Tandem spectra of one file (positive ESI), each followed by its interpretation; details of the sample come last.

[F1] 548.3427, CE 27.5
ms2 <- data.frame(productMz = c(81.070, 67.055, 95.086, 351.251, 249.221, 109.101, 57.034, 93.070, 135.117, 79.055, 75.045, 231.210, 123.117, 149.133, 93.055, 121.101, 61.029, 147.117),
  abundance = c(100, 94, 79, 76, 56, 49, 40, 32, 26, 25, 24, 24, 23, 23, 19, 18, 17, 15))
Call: A weak lead: MGMG 18:3;O, C27H46O10, [M+NH4]+.
Fragment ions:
  57.034 C3H5O+
  61.029 C2H5O2+
  67.055 C5H7+
  75.045 C3H7O2+
  79.055 C6H7+
  81.070 C6H9+
  93.055 C3H9O3+
  93.070 C7H9+
  95.086 C7H11+
  109.101 C8H13+
  121.101 C9H13+
  123.117 C9H15+
  135.117 C10H15+
  147.117 C11H15+
  149.133 C11H17+
  231.210 C17H27+
  249.221 C17H29O+

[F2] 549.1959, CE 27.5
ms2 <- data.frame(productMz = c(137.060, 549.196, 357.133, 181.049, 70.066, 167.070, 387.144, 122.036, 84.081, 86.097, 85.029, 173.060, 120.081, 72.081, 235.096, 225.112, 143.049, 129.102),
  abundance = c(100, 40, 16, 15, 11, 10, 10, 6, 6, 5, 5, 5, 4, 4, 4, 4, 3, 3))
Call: By mass alone: 86.097 C5H12N+, 85.029 C4H5O2+, 84.081 C5H10N+. No formula scored well. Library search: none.

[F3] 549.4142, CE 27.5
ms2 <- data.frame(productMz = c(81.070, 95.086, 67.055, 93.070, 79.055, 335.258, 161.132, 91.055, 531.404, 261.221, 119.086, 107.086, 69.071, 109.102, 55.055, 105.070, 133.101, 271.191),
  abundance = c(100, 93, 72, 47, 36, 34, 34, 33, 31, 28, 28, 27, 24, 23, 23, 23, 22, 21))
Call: Ion formula probably C33H57O6+.
Fragment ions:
  55.055 C4H7+
  67.055 C5H7+
  69.071 C5H9+
  79.055 C6H7+
  81.070 C6H9+
  91.055 C7H7+
  93.070 C7H9+
  95.086 C7H11+
  105.070 C8H9+
  107.086 C8H11+
  109.102 C8H13+
  119.086 C9H11+
  133.101 C10H13+
  161.132 C12H17+
  261.221 C18H29O+
  271.191 C15H27O4+
  335.258 C21H35O3+
  531.404 C33H55O5+ (H2O lost)

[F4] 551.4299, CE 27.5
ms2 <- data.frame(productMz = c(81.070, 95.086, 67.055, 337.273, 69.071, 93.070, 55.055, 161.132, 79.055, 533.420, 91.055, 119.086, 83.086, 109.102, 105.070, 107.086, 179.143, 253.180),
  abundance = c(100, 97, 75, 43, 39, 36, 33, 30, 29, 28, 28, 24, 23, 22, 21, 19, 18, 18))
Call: Ion formula probably C33H59O6+.
Fragment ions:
  55.055 C4H7+
  67.055 C5H7+
  69.071 C5H9+
  79.055 C6H7+
  81.070 C6H9+
  83.086 C6H11+
  91.055 C7H7+
  93.070 C7H9+
  95.086 C7H11+
  105.070 C8H9+
  107.086 C8H11+
  109.102 C8H13+
  119.086 C9H11+
  161.132 C12H17+
  179.143 C12H19O+
  253.180 C15H25O3+
  337.273 C21H37O3+
  533.420 C33H57O5+ (H2O lost)

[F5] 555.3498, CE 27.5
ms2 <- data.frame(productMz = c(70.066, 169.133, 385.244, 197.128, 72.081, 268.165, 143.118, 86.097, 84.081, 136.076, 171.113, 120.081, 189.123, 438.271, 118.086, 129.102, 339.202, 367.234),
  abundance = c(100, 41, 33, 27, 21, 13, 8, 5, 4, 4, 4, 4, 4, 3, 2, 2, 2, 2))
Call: Ion formula probably C26H47N6O7+.
Fragment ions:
  70.066 C4H8N+
  72.081 C4H10N+
  84.081 C5H10N+
  86.097 C5H12N+
  143.118 C7H15N2O+
  169.133 C9H17N2O+
  197.128 C10H17N2O2+
  268.165 C13H22N3O3+
  385.244 C18H33N4O5+

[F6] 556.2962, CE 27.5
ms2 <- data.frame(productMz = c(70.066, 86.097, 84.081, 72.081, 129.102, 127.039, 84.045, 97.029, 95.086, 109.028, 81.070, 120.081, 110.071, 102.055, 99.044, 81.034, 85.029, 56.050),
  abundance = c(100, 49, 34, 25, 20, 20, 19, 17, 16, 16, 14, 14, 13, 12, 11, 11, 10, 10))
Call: By mass alone: 129.102 C6H13N2O+, 127.039 C6H7O3+, 120.081 C8H10N+, 110.071 C5H8N3+, 109.028 C6H5O2+, 102.055 C4H8NO2+, 99.044 C5H7O2+, 97.029 C5H5O2+, 95.086 C7H11+, 86.097 C5H12N+, 85.029 C4H5O2+, 84.081 C5H10N+, 84.045 C4H6NO+, 81.070 C6H9+, 81.034 C5H5O+. No formula scored well. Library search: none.

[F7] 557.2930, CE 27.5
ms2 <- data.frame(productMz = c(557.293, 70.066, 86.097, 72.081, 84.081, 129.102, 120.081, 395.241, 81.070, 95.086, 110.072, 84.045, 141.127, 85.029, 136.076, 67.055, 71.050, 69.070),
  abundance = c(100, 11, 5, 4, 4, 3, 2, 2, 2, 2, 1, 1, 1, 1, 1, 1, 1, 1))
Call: Mass differences fit C6H10O5 to 395.241. By mass alone: 136.076 C8H10NO+, 129.102 C6H13N2O+, 120.081 C8H10N+, 110.072 C5H8N3+, 95.086 C7H11+, 86.097 C5H12N+, 85.029 C4H5O2+, 84.081 C5H10N+, 84.045 C4H6NO+, 81.070 C6H9+, 72.081 C4H10N+, 69.070 C5H9+. No formula scored well. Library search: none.

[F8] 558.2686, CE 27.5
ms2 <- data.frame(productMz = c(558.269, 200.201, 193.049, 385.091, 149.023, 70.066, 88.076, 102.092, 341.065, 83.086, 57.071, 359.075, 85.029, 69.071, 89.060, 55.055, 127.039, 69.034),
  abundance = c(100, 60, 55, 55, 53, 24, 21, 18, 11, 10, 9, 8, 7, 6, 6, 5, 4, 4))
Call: Tentative formulas, best first: C30H40NO9+ 0.67. Assuming C30H40NO9+: peaks explained: 385.091 C20H17O8+, 359.075 C18H15O8+, 200.201 C12H26NO+, 193.049 C10H9O4+, 149.023 C8H5O3+, 127.039 C6H7O3+, 89.060 C4H9O2+, 85.029 C4H5O2+, 83.086 C6H11+, 69.071 C5H9+, 69.034 C4H5O+, 57.071 C4H9+, 55.055 C4H7+. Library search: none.

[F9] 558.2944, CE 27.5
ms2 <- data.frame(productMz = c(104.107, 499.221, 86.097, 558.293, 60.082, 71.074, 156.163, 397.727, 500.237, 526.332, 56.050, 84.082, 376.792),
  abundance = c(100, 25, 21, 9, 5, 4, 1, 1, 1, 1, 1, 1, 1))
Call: A weak lead: LPC 18:2, C26H50NO7P, [M+K]+.
Fragment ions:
  60.082 C3H10N+
  86.097 C5H12N+
  104.107 C5H14NO+
  499.221 C23H41KO7P+ (C3H9N lost)
  558.293 precursor

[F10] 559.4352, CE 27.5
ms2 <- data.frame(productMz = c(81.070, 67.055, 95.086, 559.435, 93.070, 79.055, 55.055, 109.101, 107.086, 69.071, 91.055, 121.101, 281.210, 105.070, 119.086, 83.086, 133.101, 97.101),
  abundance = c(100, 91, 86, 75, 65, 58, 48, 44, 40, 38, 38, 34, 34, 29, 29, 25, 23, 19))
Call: By mass alone: 133.101 C10H13+, 121.101 C9H13+, 119.086 C9H11+, 109.101 C8H13+, 107.086 C8H11+, 105.070 C8H9+, 97.101 C7H13+, 95.086 C7H11+, 93.070 C7H9+, 91.055 C7H7+, 83.086 C6H11+, 81.070 C6H9+, 79.055 C6H7+. No formula scored well. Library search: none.

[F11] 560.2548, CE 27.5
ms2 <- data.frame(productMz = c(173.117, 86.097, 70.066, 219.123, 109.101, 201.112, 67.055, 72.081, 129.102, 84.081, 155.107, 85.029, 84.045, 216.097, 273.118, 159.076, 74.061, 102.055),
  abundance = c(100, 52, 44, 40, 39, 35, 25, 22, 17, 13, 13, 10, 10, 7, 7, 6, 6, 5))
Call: By mass alone: 173.117 C9H17O3+, 159.076 C6H11N2O3+, 155.107 C9H15O2+, 129.102 C6H13N2O+, 109.101 C8H13+, 86.097 C5H12N+, 85.029 C4H5O2+, 84.081 C5H10N+, 84.045 C4H6NO+, 74.061 C3H8NO+. No formula scored well. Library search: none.

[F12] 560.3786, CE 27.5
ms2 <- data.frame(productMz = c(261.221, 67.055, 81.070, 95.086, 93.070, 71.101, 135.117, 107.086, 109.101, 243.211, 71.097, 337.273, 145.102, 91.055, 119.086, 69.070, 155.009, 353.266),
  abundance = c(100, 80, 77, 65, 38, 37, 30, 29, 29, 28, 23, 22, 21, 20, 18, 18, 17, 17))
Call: By mass alone: 145.102 C11H13+, 135.117 C10H15+, 119.086 C9H11+, 109.101 C8H13+, 107.086 C8H11+, 95.086 C7H11+, 93.070 C7H9+, 91.055 C7H7+, 81.070 C6H9+, 69.070 C5H9+. No formula scored well. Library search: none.

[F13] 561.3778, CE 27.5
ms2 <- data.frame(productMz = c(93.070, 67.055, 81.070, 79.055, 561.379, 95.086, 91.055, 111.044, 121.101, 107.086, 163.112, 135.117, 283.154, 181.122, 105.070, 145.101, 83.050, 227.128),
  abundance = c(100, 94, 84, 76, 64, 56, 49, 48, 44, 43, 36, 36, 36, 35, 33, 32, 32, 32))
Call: Likely formula C33H52O7 ([M+H]+, ion C33H53O7+).
Fragment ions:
  67.055 C5H7+
  79.055 C6H7+
  81.070 C6H9+
  83.050 C5H7O+
  91.055 C7H7+
  93.070 C7H9+
  95.086 C7H11+
  105.070 C8H9+
  107.086 C8H11+
  111.044 C6H7O2+
  121.101 C9H13+
  135.117 C10H15+
  145.101 C11H13+
  163.112 C11H15O+
  181.122 C11H17O2+
  227.128 C12H19O4+
  283.154 C15H23O5+
  561.379 precursor

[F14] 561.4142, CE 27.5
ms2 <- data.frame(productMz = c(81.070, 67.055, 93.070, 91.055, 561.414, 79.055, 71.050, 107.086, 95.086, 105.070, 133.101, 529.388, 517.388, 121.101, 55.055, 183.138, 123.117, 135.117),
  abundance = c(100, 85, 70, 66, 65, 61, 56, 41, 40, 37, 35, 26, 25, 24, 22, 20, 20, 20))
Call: Ion formula probably C34H57O6+.
Fragment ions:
  55.055 C4H7+
  67.055 C5H7+
  71.050 C4H7O+
  79.055 C6H7+
  81.070 C6H9+
  91.055 C7H7+
  93.070 C7H9+
  95.086 C7H11+
  105.070 C8H9+
  107.086 C8H11+
  121.101 C9H13+
  123.117 C9H15+
  133.101 C10H13+
  135.117 C10H15+
  183.138 C11H19O2+
  517.388 C32H53O5+ (C2H4O lost)
  529.388 C33H53O5+ (CH4O lost)
  561.414 precursor

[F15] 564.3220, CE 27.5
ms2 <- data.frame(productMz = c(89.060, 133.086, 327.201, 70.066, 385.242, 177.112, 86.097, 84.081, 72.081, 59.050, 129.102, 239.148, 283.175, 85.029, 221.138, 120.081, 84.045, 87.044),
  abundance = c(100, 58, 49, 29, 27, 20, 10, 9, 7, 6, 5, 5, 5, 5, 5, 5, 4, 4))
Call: By mass alone: 133.086 C6H13O3+, 129.102 C6H13N2O+, 89.060 C4H9O2+, 86.097 C5H12N+, 84.081 C5H10N+, 72.081 C4H10N+, 70.066 C4H8N+. No formula scored well. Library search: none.

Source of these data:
Study organism: Polygonatum cyrtonema
MS platform: Q Exactive
Dataset: Reference metabolome of Polygonatum cyrtonema, several tissues, redundant spectra removed
